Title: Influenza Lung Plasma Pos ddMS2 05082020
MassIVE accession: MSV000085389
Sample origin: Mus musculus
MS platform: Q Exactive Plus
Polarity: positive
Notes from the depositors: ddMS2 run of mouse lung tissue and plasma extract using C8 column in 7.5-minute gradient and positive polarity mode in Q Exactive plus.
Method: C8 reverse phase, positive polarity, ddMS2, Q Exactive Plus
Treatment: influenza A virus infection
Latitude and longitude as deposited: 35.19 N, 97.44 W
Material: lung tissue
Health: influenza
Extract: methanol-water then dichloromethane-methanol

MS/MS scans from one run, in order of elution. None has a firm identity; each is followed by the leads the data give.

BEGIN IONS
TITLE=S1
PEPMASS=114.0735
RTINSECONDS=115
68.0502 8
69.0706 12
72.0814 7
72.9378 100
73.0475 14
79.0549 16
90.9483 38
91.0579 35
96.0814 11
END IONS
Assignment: No annotation.

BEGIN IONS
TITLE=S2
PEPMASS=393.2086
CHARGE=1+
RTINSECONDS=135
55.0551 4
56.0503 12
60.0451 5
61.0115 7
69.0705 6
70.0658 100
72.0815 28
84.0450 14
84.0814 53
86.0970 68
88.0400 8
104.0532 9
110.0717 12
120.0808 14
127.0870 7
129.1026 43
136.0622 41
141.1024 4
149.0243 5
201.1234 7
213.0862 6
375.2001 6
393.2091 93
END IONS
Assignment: Ranked ion formulas (unconfirmed): C14H29N6O7+ (93% of fragment height). Top candidate: [M+H]+ of C14H28N6O7. If C14H29N6O7+: assigned ions: 375.2001 C14H27N6O6+, 201.1234 C9H17N2O3+, 149.0243 C8H5O3+, 141.1024 C7H13N2O+, 136.0622 C5H6N5+, 129.1026 C6H13N2O+, 127.0870 C6H11N2O+, 120.0808 C8H10N+, 110.0717 C5H8N3+, 88.0400 C3H6NO2+, 86.0970 C5H12N+, 84.0814 C5H10N+, 84.0450 C4H6NO+, 72.0815 C4H10N+, 70.0658 C4H8N+, 69.0705 C5H9+, 60.0451 C2H6NO+, 56.0503 C3H6N+, 55.0551 C4H7+.

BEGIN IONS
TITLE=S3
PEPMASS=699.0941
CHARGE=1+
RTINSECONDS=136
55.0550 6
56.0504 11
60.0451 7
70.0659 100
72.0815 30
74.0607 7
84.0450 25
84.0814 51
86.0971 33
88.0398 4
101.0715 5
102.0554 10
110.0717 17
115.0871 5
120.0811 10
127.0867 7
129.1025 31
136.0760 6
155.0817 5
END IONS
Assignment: Small ions: 120.0811 C8H10N+, 110.0717 C5H8N3+, 102.0554 C4H8NO2+, 86.0971 C5H12N+, 84.0814 C5H10N+, 84.0450 C4H6NO+, 74.0607 C3H8NO+, 72.0815 C4H10N+, 70.0659 C4H8N+, 60.0451 C2H6NO+, 56.0504 C3H6N+, 55.0550 C4H7+.

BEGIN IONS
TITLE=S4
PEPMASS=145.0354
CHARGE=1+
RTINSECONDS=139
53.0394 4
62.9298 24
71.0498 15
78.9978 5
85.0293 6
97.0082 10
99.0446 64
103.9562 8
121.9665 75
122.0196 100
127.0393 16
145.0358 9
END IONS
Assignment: Not annotated.

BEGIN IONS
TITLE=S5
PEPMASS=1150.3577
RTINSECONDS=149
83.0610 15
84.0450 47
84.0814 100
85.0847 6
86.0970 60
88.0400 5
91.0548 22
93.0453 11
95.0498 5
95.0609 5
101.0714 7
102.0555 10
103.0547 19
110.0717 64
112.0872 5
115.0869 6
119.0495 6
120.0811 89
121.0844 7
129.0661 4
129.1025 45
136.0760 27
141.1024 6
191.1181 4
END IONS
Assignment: Tentative composition C40H66N9O26P2+.
Fragment ions: 129.1025: C6H13N2O+; 129.0661: C5H9N2O2+; 120.0811: C8H10N+; 115.0869: C5H11N2O+; 112.0872: C5H10N3+; 110.0717: C5H8N3+; 103.0547: C8H7+; 102.0555: C4H8NO2+; 101.0714: C4H9N2O+; 95.0609: C5H7N2+; 95.0498: C6H7O+; 93.0453: C5H5N2+; 91.0548: C7H7+; 88.0400: C3H6NO2+; 86.0970: C5H12N+; 84.0814: C5H10N+; 84.0450: C4H6NO+; 83.0610: C4H7N2+
Structure candidates for C40H65N9O26P2 [M+H]+, most likely first: 47% CC(=O)NC1C(OP(=O)(O)OP(=O)(O)OCC2OC(n3ccc(O)nc3=O)C(O)C2O)OC(CO)C(O)C1OC(C)C(=O)NC(C)C(=O)NC(CCC(=O)NC(CCCCN)C(=O)NC(C)C(=O)NC(C)C(=O)O)C(=O)O; 53% something else

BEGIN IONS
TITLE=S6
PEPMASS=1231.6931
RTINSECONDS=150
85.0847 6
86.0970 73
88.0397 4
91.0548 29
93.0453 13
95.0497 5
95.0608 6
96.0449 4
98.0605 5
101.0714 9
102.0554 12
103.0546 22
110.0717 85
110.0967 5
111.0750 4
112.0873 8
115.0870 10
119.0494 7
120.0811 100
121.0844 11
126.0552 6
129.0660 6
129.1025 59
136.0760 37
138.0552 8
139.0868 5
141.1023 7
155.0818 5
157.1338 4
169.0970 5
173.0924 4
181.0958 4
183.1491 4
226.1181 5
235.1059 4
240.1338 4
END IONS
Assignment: Small ions: 129.0660 C5H9N2O2+, 120.0811 C8H10N+, 115.0870 C5H11N2O+, 112.0873 C5H10N3+, 110.0967 C7H12N+, 110.0717 C5H8N3+, 103.0546 C8H7+, 102.0554 C4H8NO2+, 101.0714 C4H9N2O+, 95.0608 C5H7N2+, 95.0497 C6H7O+, 93.0453 C5H5N2+, 91.0548 C7H7+, 86.0970 C5H12N+.

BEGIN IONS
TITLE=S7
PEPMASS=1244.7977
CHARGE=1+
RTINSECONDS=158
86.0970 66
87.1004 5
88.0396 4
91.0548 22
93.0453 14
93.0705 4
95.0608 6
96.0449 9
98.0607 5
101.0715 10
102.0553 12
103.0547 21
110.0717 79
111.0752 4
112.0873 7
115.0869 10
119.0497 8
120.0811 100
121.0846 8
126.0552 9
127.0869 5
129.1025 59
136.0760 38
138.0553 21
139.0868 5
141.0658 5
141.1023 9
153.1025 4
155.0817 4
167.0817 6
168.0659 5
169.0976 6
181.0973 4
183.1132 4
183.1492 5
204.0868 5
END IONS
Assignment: Small ions: 120.0811 C8H10N+, 115.0869 C5H11N2O+, 112.0873 C5H10N3+, 110.0717 C5H8N3+, 103.0547 C8H7+, 102.0553 C4H8NO2+, 101.0715 C4H9N2O+, 98.0607 C5H8NO+, 96.0449 C5H6NO+, 95.0608 C5H7N2+, 93.0453 C5H5N2+, 91.0548 C7H7+, 86.0970 C5H12N+.

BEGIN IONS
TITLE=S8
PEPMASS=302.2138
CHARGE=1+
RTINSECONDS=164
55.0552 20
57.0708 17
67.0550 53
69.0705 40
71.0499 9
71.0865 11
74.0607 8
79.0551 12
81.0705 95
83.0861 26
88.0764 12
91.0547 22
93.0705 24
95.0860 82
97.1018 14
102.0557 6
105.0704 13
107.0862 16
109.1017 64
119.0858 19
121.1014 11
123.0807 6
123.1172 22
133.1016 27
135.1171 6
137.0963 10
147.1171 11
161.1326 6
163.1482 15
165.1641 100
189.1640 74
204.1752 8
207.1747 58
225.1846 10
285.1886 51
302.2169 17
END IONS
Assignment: Tentative composition C16H32NO2S+.
Fragment ions: 302.2169: precursor; 285.1886: C16H29O2S+; 207.1747: C14H23O+; 204.1752: C14H22N+; 189.1640: C14H21+; 165.1641: C12H21+; 163.1482: C12H19+; 161.1326: C12H17+; 147.1171: C11H15+; 137.0963: C9H13O+; 135.1171: C10H15+; 133.1016: C10H13+; 123.1172: C9H15+; 123.0807: C8H11O+; 121.1014: C9H13+; 119.0858: C9H11+; 109.1017: C8H13+; 107.0862: C8H11+; 105.0704: C8H9+; 102.0557: C4H8NO2+; 97.1018: C7H13+; 95.0860: C7H11+; 93.0705: C7H9+; 91.0547: C7H7+; 88.0764: C4H10NO+; 83.0861: C6H11+; 81.0705: C6H9+; 79.0551: C6H7+; 74.0607: C3H8NO+; 71.0865: C5H11+; 71.0499: C4H7O+; 69.0705: C5H9+; 67.0550: C5H7+; 57.0708: C4H9+; 55.0552: C4H7+
